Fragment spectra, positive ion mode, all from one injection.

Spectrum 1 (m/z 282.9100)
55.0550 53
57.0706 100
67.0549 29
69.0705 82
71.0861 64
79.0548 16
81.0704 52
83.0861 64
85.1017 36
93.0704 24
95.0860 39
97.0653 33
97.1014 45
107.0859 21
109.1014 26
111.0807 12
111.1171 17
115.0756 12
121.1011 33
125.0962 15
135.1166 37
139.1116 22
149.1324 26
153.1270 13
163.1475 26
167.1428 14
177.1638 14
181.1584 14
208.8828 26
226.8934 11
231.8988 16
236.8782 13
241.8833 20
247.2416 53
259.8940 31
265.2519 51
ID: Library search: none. No confident formula. tR 0.1 min.

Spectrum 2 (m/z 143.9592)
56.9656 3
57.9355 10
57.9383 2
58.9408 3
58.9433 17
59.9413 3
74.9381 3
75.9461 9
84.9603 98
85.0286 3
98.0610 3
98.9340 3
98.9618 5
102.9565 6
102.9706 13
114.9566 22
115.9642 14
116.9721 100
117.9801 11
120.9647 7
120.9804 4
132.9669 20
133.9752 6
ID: Reads as inorganic or metal-containing ion. tR 0.7 min.

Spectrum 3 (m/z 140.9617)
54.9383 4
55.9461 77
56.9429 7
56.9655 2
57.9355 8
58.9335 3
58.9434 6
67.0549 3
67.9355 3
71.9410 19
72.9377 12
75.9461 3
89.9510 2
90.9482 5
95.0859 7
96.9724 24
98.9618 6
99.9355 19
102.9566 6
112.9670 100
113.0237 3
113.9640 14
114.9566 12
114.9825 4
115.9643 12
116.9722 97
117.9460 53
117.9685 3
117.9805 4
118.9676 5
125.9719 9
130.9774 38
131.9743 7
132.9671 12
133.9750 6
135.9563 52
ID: Reads as inorganic or metal-containing ion. tR 0.7 min.

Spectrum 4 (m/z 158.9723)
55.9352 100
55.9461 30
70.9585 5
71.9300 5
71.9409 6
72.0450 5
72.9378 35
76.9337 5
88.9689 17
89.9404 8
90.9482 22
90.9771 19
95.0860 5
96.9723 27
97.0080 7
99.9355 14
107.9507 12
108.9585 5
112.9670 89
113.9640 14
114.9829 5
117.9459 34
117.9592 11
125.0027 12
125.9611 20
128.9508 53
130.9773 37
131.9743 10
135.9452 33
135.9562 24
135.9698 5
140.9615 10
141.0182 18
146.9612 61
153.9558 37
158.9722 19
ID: Reads as inorganic or metal-containing ion. tR 0.7 min.

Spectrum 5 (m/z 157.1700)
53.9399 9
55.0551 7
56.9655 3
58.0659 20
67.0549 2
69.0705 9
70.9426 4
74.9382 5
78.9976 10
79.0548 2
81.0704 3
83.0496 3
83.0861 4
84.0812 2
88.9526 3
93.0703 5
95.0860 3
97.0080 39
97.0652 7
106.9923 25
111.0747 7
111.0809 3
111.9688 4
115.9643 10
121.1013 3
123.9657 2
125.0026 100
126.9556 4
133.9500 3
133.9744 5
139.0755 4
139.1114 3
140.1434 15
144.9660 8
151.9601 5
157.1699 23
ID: Composition C9H21N2+; not identified further. Some main peaks are unassigned, so the spectrum may be mixed. tR 0.8 min.

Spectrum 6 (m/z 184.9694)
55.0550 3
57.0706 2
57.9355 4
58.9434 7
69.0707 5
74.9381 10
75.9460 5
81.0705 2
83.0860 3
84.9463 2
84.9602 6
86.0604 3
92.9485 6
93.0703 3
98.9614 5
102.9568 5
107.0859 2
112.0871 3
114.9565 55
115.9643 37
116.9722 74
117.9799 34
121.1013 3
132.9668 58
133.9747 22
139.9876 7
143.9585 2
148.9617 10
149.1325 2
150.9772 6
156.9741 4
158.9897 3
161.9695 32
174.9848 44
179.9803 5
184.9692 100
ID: Reads as inorganic or metal-containing ion. tR 0.8 min.

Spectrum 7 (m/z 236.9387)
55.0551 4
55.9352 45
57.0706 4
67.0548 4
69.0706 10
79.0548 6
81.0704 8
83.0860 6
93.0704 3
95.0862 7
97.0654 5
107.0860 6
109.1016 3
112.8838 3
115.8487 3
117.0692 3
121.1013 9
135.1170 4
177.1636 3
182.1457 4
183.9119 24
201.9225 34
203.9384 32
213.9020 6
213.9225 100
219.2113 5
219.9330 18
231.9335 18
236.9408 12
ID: Reads as inorganic or metal-containing ion. tR 0.8 min.

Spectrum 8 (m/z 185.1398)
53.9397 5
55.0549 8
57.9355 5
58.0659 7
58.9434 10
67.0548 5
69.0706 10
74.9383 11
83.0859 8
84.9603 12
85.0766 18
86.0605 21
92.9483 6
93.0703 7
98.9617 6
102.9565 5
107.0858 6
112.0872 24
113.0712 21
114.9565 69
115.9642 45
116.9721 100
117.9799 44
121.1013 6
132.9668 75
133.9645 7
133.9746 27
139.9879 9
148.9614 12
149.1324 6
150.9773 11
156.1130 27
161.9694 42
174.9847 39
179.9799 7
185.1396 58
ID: Ion formula probably C8H17N4O+. This ion alone may not settle the call. Some main peaks are unassigned, so the spectrum may be mixed. tR 0.9 min.

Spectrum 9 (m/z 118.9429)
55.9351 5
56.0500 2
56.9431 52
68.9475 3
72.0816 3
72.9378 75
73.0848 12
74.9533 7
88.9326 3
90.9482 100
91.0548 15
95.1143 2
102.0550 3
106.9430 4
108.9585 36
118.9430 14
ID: Reads as inorganic or metal-containing ion. tR 2.2 min.

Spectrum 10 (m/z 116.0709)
54.9477 3
60.0452 2
70.0658 100 C4H8N+ (CH2O2 lost)
70.9424 4
71.0498 6 C4H7O+ (CH3NO lost)
74.0244 2
74.0605 2
74.9381 7
75.0267 5
79.9496 3
80.8920 2
80.9458 8
88.0763 17 C4H10NO+ (CO lost)
93.0371 29
98.0601 3
98.9560 4
99.0443 3
116.0708 39 C5H10NO2+ precursor
ID: Likely Proline, O=C(O)C1CCCN1 or a close isomer (C5H9NO2, [M+H]+). tR 2.5 min.
Ranked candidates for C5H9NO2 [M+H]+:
- Proline, O=C(O)C1CCCN1 0.35
- none of these 0.65

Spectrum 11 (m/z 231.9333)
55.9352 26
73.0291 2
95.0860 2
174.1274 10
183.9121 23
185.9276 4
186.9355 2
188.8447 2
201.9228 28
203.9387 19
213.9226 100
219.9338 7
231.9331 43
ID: Reads as inorganic or metal-containing ion. tR 2.9 min.

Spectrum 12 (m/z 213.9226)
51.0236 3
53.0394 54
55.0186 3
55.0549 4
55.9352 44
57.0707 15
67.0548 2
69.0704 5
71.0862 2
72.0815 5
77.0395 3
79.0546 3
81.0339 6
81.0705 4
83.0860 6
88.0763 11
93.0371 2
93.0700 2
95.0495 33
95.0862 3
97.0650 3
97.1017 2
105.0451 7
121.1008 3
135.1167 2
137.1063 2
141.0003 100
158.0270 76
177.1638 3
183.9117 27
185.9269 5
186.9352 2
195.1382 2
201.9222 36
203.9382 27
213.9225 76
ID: Reads as inorganic or metal-containing ion. tR 3.0 min.

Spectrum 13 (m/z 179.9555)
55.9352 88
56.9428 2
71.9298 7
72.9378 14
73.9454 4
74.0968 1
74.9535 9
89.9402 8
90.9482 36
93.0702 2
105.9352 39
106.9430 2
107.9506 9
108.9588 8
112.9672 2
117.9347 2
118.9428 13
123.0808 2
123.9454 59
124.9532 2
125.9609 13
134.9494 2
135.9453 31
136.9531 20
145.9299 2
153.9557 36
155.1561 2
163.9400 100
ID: Reads as inorganic or metal-containing ion. tR 3.3 min.

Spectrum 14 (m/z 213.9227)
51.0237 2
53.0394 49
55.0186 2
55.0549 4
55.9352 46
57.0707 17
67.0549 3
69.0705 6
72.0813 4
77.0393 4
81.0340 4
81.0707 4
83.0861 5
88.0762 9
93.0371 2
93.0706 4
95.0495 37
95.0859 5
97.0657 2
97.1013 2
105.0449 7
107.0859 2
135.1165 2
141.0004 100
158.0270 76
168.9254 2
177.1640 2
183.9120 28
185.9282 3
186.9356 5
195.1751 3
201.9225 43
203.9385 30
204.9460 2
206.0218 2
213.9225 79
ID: Reads as inorganic or metal-containing ion. tR 3.4 min.

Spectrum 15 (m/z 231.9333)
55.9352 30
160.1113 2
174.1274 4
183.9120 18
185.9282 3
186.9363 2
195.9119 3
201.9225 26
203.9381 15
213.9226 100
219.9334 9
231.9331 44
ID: Reads as inorganic or metal-containing ion. tR 3.7 min.

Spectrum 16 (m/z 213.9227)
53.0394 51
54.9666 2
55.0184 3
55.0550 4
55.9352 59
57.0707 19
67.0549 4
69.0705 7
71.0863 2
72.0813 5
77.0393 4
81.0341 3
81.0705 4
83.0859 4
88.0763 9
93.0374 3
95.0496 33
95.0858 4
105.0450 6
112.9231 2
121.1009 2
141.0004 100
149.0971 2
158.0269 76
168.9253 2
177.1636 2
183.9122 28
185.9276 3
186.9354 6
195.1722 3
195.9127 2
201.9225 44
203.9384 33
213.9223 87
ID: Reads as inorganic or metal-containing ion. tR 3.8 min.

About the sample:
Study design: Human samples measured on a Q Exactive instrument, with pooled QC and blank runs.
Run details: method: Q Exactive; run type: blank
Project: data grenoble-08-06-2020-blabla
